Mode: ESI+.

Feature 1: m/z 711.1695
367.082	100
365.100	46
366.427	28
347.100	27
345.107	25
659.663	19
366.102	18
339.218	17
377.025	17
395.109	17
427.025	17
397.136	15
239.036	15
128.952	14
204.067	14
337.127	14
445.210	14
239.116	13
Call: Ion formula C36H32NaO14+; adduct and structure open. This ion alone may not settle the call. Eluted at 4.9 min.

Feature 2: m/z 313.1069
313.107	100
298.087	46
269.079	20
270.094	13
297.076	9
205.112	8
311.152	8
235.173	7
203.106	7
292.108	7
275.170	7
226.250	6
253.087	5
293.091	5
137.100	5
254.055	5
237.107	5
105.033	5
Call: C18H17O5+; most likely C18H16O5 as [M+H]+. No structure assigned. Eluted at 5.2 min.

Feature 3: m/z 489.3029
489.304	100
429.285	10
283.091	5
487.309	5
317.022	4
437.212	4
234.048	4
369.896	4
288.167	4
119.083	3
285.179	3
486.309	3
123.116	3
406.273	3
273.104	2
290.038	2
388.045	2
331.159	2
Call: Best ion formula, uncertain: C23H46NaO9+. This ion alone may not settle the call. Eluted at 5.5 min.

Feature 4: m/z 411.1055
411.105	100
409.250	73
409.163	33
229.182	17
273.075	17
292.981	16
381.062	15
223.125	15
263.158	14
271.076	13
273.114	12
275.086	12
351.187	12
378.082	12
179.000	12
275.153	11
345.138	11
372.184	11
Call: Ion formula C20H20NaO8+; adduct and structure open. This scan alone may not settle the call. Some main peaks are unassigned, so the spectrum may be mixed. Eluted at 5.4 min.

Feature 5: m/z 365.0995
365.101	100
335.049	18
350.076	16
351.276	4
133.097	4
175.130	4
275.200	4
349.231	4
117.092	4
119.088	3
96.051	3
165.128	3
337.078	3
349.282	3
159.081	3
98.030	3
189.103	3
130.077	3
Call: C19H18NaO6+; most likely C19H18O6 as [M+Na]+. No structure assigned. Eluted at 5.3 min.

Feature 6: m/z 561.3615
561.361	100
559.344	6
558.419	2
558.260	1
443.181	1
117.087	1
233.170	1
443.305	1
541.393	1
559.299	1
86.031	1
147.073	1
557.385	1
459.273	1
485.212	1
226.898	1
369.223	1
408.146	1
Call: Best ion formula, uncertain: C27H54NaO10+. This ion alone may not settle the call. Eluted at 5.5 min.

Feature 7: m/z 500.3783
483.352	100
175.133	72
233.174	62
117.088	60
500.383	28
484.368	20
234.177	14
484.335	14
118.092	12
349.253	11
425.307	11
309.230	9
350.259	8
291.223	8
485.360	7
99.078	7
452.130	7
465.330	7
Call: Mass differences fit NH3 to 483.352. [M+NH4]+ of C24H50O9; probably PPG (8), CC(O)COC(C)COC(C)COC(C)COC(C)COC(C)COC(C)COC(C)CO or a near isomer. Class: Organooxygen compounds. Eluted at 4.8 min.
Chance of each structure for C24H50O9 [M+NH4]+: PPG (8), CC(O)COC(C)COC(C)COC(C)COC(C)COC(C)COC(C)COC(C)CO (0.42); CC(O)COC(C)COC(C)COC(C)COCC(C)OCC(C)OCC(C)OCC(C)O (0.08); OCCCOCCCOCCCOCCCOCCCOCCCOCCCOCCCO (0.04); none of these (0.46)

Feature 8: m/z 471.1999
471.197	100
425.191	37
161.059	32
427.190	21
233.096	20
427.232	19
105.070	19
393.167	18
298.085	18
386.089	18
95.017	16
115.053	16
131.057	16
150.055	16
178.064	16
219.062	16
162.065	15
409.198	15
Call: Mass differences fit CH2O2 to 425.191. Tentatively Limonin, CC1(C)OC2CC(=O)OCC23C1CC(=O)C1(C)C3CCC2(C)C(c3ccoc3)OC(=O)C3OC321 (C26H30O8, [M+H]+). Eluted at 4.8 min.

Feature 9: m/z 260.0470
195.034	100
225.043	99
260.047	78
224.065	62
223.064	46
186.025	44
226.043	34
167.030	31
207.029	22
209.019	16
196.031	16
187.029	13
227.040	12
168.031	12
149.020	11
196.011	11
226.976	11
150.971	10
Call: Best ion formula, uncertain: C12H10N3O2S+. This scan alone may not settle the call. Some main peaks are unassigned, so the spectrum may be mixed. Eluted at 4.8 min.

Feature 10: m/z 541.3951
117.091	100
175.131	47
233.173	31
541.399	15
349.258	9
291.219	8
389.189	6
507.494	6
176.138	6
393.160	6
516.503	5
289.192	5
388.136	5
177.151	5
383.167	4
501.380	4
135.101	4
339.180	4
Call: [M+H]+ of C27H56O10, probably PPG (9), CC(O)COC(C)COC(C)COC(C)COC(C)COC(C)COC(C)COC(C)COC(C)CO. Class: Organooxygen compounds. This scan alone may not settle the call. Eluted at 5.3 min.
Chance of each structure for C27H56O10 [M+H]+: PPG (9), CC(O)COC(C)COC(C)COC(C)COC(C)COC(C)COC(C)COC(C)COC(C)CO (0.78); none of these (0.22)

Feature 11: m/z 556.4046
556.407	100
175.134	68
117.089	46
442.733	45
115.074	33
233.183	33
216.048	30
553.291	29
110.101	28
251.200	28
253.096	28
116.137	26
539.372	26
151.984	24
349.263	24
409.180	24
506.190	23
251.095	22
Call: Best ion formula, uncertain: C27H58NO10+. This ion alone may not settle the call. Eluted at 5.6 min.

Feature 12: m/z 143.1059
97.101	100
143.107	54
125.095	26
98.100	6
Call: Mass differences fit H2O to 125.095, CH2O2 to 97.101. C8H15O2+; most likely C8H14O2 as [M+H]+. No structure assigned. This scan alone may not settle the call. Eluted at 5.1 min.
Chance of each structure for C8H14O2 [M+H]+: CCCC1CCCC(=O)O1 (0.16); gamma-Octanolactone, CCCCC1CCC(=O)O1 (0.12); 3,6,6-trimethyloxan-2-one, CC1CCC(C)(C)OC1=O (0.03); none of these (0.69)

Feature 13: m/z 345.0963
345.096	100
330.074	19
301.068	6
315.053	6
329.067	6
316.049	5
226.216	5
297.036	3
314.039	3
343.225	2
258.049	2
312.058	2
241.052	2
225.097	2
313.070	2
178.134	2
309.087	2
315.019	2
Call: C18H17O7+; most likely C18H16O7 as [M+H]+. No structure assigned. Eluted at 5.1 min.
Chance of each structure for C18H16O7 [M+H]+: Cirsilineol, COc1cc(-c2cc(=O)c3c(O)c(OC)c(OC)cc3o2)ccc1O (0.14); COc1ccc(-c2oc3cc(O)cc(O)c3c(=O)c2OC)cc1OC (0.04); Tambulin, COc1ccc(-c2oc3c(OC)c(OC)cc(O)c3c(=O)c2O)cc1 (0.03); none of these (0.79)

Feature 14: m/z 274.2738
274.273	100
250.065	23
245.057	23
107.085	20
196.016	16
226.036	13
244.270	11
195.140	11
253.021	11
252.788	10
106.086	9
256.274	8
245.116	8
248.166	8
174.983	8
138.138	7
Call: Best ion formula, uncertain: C16H36NO2+. Eluted at 5.4 min.

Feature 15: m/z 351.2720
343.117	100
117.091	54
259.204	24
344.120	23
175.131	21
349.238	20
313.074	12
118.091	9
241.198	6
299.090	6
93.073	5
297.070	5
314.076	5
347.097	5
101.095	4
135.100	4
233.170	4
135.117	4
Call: Best ion formula, uncertain: C18H39O6+. This scan alone may not settle the call. Some main peaks are unassigned, so the spectrum may be mixed. Eluted at 5.3 min.

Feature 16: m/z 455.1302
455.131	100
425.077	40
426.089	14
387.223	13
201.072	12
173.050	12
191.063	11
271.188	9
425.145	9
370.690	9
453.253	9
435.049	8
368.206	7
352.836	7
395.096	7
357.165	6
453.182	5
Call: Best ion formula, uncertain: C22H24NaO9+. This scan alone may not settle the call. Eluted at 5.5 min.

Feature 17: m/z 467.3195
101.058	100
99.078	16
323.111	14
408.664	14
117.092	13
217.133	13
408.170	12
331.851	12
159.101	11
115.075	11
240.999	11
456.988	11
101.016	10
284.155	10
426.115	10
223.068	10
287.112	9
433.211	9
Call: Best ion formula, uncertain: C23H47O9+. This scan alone may not settle the call. Some main peaks are unassigned, so the spectrum may be mixed. Eluted at 5.5 min.

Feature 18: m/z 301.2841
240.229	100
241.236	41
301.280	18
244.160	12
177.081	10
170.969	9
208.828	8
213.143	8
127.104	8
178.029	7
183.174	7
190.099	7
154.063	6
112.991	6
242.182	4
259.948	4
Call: Ion formula C17H37N2O2+; adduct and structure open. This scan alone may not settle the call. Some main peaks are unassigned, so the spectrum may be mixed. Eluted at 5.4 min.

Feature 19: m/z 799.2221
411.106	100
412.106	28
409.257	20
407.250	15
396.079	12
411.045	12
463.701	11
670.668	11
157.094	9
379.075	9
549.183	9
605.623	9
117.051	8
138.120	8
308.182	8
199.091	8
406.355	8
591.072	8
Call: Ion formula C40H40NaO16+; adduct and structure open. This scan alone may not settle the call. Eluted at 5.4 min.

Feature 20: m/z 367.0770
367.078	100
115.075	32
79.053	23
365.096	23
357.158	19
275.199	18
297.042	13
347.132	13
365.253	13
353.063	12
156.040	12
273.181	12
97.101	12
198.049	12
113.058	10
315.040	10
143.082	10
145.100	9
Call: Best ion formula, uncertain: C18H16NaO7+. This scan alone may not settle the call. Eluted at 4.9 min.

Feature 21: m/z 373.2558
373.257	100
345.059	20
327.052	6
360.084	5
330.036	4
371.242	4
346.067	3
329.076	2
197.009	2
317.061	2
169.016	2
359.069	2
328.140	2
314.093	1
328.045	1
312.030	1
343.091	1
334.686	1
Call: Best ion formula, uncertain: C18H38NaO6+. This ion alone may not settle the call. Eluted at 5.3 min.

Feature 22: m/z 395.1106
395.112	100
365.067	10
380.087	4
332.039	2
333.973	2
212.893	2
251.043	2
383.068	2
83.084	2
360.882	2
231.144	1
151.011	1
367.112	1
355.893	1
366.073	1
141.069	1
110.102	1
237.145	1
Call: C20H20NaO7+; most likely C20H20O7 as [M+Na]+. No structure assigned. Eluted at 4.8 min.

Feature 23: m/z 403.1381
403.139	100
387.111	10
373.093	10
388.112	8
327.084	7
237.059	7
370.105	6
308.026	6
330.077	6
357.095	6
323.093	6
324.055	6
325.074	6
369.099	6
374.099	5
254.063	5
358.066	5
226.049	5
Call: Mass differences fit C2H6O to 357.095. C21H23O8+; most likely C21H22O8 as [M+H]+. No structure assigned. Eluted at 5.1 min.

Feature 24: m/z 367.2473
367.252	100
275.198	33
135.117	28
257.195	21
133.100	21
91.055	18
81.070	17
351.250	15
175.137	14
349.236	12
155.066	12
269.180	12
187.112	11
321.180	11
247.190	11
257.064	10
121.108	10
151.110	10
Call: Mass differences fit H2O to 349.236. Fragments with one fitting formula: 135.117 C10H15+, 91.055 C7H7+, 81.070 C6H9+. Formula: undetermined. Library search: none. Eluted at 5.4 min.

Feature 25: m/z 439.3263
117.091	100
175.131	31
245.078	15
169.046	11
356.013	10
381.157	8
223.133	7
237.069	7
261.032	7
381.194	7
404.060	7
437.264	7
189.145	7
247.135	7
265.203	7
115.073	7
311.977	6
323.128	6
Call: Best ion formula, uncertain: C22H47O8+. Eluted at 5.1 min.
Chance of each structure for C22H46O8 [M+H]+: COCC(C)OCC(C)OCC(C)OCC(C)OCC(C)OCC(C)OCC(C)O (0.13); COC(C)COC(C)COC(C)COC(C)COC(C)COC(C)COC(C)CO (0.09); CC(O)CCOC(C)COC(C)COC(C)COC(C)COC(C)COC(C)CO (0.06); none of these (0.72)

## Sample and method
Organism or sample type: Citrus sinensis
Instrument: maXis 4G
Sample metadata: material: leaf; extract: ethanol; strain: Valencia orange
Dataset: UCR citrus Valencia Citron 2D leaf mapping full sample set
